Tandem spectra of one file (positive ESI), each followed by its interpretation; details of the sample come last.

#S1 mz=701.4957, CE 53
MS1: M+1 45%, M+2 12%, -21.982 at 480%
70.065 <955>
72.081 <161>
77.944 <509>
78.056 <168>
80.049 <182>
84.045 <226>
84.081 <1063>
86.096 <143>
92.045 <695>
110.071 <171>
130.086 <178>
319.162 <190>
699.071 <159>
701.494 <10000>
Small ions: 130.086 C6H12NO2+, 110.071 C5H8N3+, 86.096 C5H12N+, 84.081 C5H10N+, 84.045 C4H6NO+, 80.049 C5H6N+, 72.081 C4H10N+, 70.065 C4H8N+. Formula: undetermined. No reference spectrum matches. Observed at 17.4 min.

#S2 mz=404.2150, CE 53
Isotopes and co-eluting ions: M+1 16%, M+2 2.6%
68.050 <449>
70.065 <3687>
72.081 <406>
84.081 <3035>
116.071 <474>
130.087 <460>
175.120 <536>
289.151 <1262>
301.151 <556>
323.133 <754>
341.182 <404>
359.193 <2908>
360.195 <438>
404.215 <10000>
Best ion formula, uncertain: C16H30N5O7+. This spectrum alone may not be enough to confirm it. Observed at 17.4 min.
Peak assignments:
- 68.050 C4H6N+
- 70.065 C4H8N+
- 72.081 C4H10N+
- 84.081 C5H10N+
- 116.071 C5H10NO2+
- 130.087 C6H12NO2+
- 175.120 C6H15N4O2+
- 289.151 C11H21N4O5+
- 301.151 C12H21N4O5+
- 341.182 C15H25N4O5+ loss of CH5NO2
- 359.193 C15H27N4O6+ loss of CH3NO
- 404.215 C16H30N5O7+ (precursor)

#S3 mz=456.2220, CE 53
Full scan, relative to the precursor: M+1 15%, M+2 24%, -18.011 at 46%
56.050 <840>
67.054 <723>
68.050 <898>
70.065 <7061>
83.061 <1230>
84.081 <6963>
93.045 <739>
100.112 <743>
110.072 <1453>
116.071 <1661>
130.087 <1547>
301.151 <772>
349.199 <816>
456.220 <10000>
Small ions: 130.087 C6H12NO2+, 116.071 C5H10NO2+, 110.072 C5H8N3+, 100.112 C6H14N+, 93.045 C5H5N2+, 84.081 C5H10N+, 83.061 C4H7N2+, 70.065 C4H8N+, 68.050 C4H6N+, 67.054 C5H7+, 56.050 C3H6N+. Formula: undetermined. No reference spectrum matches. Observed at 17.4 min.

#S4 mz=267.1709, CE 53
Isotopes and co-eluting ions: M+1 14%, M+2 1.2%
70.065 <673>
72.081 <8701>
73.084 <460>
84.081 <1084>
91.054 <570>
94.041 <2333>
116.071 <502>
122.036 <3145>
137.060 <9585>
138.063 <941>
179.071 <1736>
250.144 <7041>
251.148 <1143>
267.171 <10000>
[M+H]+ of C14H22N2O3, probably COc1cc(CCC(=O)NCCCCN)ccc1O. Class: Phenols. Observed at 17.5 min.
Candidates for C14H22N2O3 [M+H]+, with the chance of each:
- 74% COc1cc(CCC(=O)NCCCCN)ccc1O
- 26% other
Peak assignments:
- 70.065 C4H8N+
- 72.081 C4H10N+
- 84.081 C5H10N+
- 91.054 C7H7+ benzyl/tropylium
- 94.041 C6H6O+•
- 116.071 C5H10NO2+
- 122.036 C7H6O2+•
- 137.060 C8H9O2+
- 179.071 C10H11O3+ loss of C4H12N2
- 250.144 C14H20NO3+ loss of NH3
- 267.171 C14H23N2O3+ (precursor)

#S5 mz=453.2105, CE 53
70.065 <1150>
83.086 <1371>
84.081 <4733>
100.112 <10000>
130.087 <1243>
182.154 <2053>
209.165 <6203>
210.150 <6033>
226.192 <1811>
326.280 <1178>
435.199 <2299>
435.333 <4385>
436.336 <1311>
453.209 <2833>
Small ions: 130.087 C6H12NO2+, 100.112 C6H14N+, 84.081 C5H10N+, 83.086 C6H11+, 70.065 C4H8N+. Formula: undetermined. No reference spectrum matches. The spectrum may be mixed. Observed at 17.5 min.

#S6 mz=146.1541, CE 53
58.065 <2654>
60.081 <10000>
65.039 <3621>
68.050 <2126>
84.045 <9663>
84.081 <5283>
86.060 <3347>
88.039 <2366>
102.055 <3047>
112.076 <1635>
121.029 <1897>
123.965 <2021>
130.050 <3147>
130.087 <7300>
Composition C8H20NO+; not identified further. Much of the strong signal is not assigned to this ion. The spectrum may be mixed. Observed at 17.5 min.

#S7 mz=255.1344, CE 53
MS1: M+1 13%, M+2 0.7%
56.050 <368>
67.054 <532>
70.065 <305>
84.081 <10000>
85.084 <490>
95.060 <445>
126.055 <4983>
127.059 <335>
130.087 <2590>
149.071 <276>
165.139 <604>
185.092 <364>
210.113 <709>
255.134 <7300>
Ion C12H19N2O4+, likely [M+H]+ of C12H18N2O4; structure open. Class: Carboxylic acids and derivatives. Observed at 17.5 min.
Candidates, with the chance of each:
- 12% NC(CCCC[n+]1cc(O)cc(CO)c1)C(=O)O as [M]+
- 10% Pyridosine, Cc1cc(=O)c(O)cn1CCCCC(N)C(=O)O as [M+H]+
- 4% Cc1c(O)c(=O)ccn1CCCCC(N)C(=O)O as [M+H]+
- 74% other
Peak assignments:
- 67.054 C5H7+
- 84.081 C5H10N+
- 95.060 C5H7N2+
- 126.055 C6H8NO2+
- 130.087 C6H12NO2+
- 165.139 C10H17N2+ loss of C2H2O4
- 210.113 C11H16NO3+ loss of CH3NO
- 255.134 C12H19N2O4+ (precursor)

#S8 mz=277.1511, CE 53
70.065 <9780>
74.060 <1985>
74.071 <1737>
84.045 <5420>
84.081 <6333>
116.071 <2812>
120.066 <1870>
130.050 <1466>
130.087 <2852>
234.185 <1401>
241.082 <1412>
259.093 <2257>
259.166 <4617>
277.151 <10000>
Ion C10H21N4O5+, likely [M+H]+ of C10H20N4O5; structure open. The spectrum may be mixed. Observed at 17.5 min.
Candidates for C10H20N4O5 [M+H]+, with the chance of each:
- 19% CC(O)C(NC(=N)NCCCC(N)C(=O)O)C(=O)O (in silico)
- 81% other
Peak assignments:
- 70.065 C4H8N+
- 74.060 C3H8NO+
- 84.045 C4H6NO+
- 84.081 C5H10N+
- 116.071 C5H10NO2+
- 120.066 C4H10NO3+
- 130.050 C5H8NO3+
- 130.087 C6H12NO2+
- 277.151 C10H21N4O5+ (precursor)

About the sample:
Study organism: Mus musculus
Acquired on: Thermo Q Exactive Orbitrap
Sample: material: Feces; chromatography: HILIC; Merck SeQuant ZIC-pHILIC (150 x 2.1mm,5um)
Dataset: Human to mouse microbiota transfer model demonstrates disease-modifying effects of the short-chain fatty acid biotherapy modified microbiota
